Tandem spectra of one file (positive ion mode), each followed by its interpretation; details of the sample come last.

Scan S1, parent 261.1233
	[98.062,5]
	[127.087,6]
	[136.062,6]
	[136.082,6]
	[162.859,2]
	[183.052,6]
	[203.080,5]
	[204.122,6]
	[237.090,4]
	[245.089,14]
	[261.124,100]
[M+H]+ of C14H16N2O3; a weak lead is cyclo(tyrosyl-prolyl), O=C1NC(Cc2ccc(O)cc2)C(=O)N2CCCC12 or something close to it. This scan alone may not settle the call. It comes off at 106 s.
Peaks:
- 127.087 C6H11N2O+
- 203.080 C11H11N2O2+ loss of C3H6O
- 245.089 C13H13N2O3+ loss of CH4
- 261.124 precursor
Chance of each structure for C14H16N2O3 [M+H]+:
- cyclo(tyrosyl-prolyl), O=C1NC(Cc2ccc(O)cc2)C(=O)N2CCCC12 (0.56)
- O=C1NC(C2CC2)C(=O)NC1Cc1ccc(O)cc1 (0.03)
- other (0.41)

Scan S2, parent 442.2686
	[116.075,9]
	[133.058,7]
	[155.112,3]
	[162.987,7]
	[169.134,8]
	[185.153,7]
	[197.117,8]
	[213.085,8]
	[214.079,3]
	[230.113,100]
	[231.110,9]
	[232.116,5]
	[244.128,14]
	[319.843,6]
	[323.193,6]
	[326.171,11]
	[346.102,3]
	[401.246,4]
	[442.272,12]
Likely formula C20H35N5O6 ([M+H]+, ion C20H36N5O6+). This scan alone may not settle the call. It comes off at 103 s.
Peaks:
- 169.134 C9H17N2O+
- 185.153 C11H21O2+
- 197.117 C11H17O3+
- 213.085 C9H13N2O4+
- 230.113 C9H16N3O4+
- 244.128 C10H18N3O4+
- 326.171 C15H24N3O5+

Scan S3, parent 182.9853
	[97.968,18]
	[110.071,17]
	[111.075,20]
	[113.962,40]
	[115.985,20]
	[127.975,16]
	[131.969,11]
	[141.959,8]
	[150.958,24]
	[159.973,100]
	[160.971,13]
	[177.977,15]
Reads as inorganic or metal-containing ion. It comes off at 46 s.

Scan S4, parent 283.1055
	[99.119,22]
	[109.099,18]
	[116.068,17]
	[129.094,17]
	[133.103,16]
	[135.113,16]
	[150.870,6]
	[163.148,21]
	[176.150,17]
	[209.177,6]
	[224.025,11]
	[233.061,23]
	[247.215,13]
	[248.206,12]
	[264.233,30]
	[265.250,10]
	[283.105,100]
The ion is C14H16N2NaO3+. Another ion of the same compound would help confirm this. It comes off at 97 s.

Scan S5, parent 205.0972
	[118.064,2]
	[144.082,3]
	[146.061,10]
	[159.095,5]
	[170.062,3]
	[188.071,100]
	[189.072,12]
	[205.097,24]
[M+H]+ of C11H12N2O2, probably Tryptophan, NC(Cc1c[nH]c2ccccc12)C(=O)O. Likely class: Indoles and derivatives. It comes off at 79 s.
Peaks:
- 146.061 C9H8NO+ loss of C2H5NO
- 188.071 C11H10NO2+ loss of NH3
- 205.097 precursor
Chance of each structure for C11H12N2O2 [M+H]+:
- Tryptophan, NC(Cc1c[nH]c2ccccc12)C(=O)O (0.83)
- other (0.17)

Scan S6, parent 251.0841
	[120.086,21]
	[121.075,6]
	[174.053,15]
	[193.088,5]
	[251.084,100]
The ion is C10H16N2NaO2S+. Another ion of the same compound would help confirm this. It comes off at 125 s.
Peaks:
- 174.053 C8H9NNaO2+ loss of C2H7NS
- 251.084 precursor

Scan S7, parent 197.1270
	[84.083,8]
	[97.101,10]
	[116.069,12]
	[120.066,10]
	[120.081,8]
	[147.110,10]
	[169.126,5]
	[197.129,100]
Ion formula probably C10H17N2O2+. This scan alone may not settle the call. It comes off at 102 s.
Peaks:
- 97.101 C7H13+
- 116.069 C5H10NO2+ loss of C5H7N
- 120.081 C8H10N+ loss of C2H7NO2
- 197.129 precursor
Chance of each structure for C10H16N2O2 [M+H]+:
- N-(2-oxoazepan-3-yl)but-2-enamide, CC=CC(=O)NC1CCCCNC1=O (0.13)
- other (0.87)

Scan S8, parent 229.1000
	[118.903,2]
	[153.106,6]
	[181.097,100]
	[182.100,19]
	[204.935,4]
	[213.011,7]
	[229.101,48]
[M+H]+ of C10H16N2O2S; a weak lead is cyclo(methionylpropyl), CSCCC1NC(=O)C2CCCN2C1=O or something close to it. It comes off at 124 s.
Peaks:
- 181.097 C9H13N2O2+ loss of CH4S
- 229.101 precursor
Chance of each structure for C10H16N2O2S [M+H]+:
- cyclo(methionylpropyl), CSCCC1NC(=O)C2CCCN2C1=O (0.57)
- other (0.43)

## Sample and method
Organism: Staphylococcus aureus
Mass spectrometer: maXis
Clinical group: atopic dermatitis
Extract: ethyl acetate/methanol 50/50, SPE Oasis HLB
Material: bacterial isolate extract
Dataset: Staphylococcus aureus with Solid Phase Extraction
